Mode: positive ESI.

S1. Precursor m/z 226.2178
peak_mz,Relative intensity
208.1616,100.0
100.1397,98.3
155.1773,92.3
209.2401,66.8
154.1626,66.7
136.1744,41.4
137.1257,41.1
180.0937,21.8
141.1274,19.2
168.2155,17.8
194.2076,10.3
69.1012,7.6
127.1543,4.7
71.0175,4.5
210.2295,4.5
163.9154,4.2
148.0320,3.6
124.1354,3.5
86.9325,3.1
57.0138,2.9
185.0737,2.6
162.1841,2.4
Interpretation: Tentative composition C14H28NO+. This scan alone may not settle the call. Much of the strong signal is not assigned to this ion. Observed at 1928 s.

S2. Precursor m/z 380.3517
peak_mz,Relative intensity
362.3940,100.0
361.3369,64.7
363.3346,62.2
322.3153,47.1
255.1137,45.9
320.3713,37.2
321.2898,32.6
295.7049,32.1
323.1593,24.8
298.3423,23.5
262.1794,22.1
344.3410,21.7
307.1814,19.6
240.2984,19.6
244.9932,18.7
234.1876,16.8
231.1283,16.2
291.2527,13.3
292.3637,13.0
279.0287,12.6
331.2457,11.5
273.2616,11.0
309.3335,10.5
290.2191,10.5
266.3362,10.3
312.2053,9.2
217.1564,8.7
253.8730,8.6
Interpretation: Tentative composition C22H47NNaO2+. Another ion of the same compound would help confirm this. Much of the strong signal is not assigned to this ion. Observed at 1841 s.

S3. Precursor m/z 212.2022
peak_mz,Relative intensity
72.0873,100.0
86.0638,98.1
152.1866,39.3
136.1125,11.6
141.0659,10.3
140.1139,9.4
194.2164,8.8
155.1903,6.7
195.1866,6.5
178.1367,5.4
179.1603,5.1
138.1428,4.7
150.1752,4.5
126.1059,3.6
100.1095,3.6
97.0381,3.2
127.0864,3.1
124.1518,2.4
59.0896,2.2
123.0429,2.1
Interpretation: Tentative composition C13H26NO+. Much of the strong signal is not assigned to this ion. Observed at 1933 s.

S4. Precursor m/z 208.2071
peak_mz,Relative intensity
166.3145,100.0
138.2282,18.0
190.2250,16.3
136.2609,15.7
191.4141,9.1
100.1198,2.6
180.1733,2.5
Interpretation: Tentative composition C14H26N+. Much of the strong signal is not assigned to this ion. Observed at 2003 s.

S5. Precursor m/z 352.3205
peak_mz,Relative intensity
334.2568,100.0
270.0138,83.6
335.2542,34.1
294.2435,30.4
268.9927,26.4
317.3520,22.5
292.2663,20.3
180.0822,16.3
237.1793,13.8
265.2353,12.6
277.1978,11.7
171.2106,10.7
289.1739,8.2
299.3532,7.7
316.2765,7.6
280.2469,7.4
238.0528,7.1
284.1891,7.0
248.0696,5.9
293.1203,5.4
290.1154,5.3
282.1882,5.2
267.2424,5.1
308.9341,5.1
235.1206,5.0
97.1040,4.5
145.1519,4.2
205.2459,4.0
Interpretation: Tentative composition C20H43NNaO2+. Another ion of the same compound would help confirm this. Much of the strong signal is not assigned to this ion. Observed at 1930 s.

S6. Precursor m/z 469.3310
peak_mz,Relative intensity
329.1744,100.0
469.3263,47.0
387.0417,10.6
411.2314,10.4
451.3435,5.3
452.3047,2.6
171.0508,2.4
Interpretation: Tentative composition C28H46NaO4+. This scan alone may not settle the call. Observed at 1838 s.
Peak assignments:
  329.1744 C18H26NaO4+ (C10H20 lost)
  469.3263 precursor

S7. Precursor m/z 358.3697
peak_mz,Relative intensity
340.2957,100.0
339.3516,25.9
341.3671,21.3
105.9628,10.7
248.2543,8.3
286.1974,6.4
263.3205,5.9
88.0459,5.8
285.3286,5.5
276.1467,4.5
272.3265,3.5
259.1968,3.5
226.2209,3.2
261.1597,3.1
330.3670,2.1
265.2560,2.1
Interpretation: Tentative composition C22H48NO2+. Observed at 1873 s.

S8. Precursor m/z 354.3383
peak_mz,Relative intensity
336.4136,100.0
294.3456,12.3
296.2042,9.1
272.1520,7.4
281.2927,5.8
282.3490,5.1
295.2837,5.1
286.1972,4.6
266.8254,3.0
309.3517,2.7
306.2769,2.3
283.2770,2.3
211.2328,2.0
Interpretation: Tentative composition C22H44NO2+. Much of the strong signal is not assigned to this ion. Observed at 1793 s.

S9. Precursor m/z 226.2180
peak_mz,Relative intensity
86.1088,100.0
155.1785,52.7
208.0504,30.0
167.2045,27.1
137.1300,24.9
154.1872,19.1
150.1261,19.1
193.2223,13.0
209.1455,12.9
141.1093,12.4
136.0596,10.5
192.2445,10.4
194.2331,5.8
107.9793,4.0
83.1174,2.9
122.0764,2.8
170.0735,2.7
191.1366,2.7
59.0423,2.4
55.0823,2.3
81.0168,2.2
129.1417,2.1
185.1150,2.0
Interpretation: Tentative composition C14H28NO+. Much of the strong signal is not assigned to this ion. Observed at 2015 s.

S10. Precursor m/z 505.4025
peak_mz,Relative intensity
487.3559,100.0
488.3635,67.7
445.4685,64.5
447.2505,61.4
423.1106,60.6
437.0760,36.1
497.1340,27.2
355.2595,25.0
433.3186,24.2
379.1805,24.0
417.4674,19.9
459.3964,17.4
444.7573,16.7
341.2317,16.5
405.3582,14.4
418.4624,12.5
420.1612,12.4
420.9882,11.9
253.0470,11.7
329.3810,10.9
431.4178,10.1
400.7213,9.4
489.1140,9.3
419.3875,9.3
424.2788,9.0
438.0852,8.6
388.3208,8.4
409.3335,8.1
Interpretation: Tentative composition C30H53N2O4+. This scan alone may not settle the call. Much of the strong signal is not assigned to this ion. Observed at 1881 s.

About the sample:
Organism: Homo sapiens
Mass spectrometer: LTQ Orbitrap Velos
Sample: time: 48 h; strain: HEK293T; treatment: viral protein NSP5 plasmid; material: cells
Data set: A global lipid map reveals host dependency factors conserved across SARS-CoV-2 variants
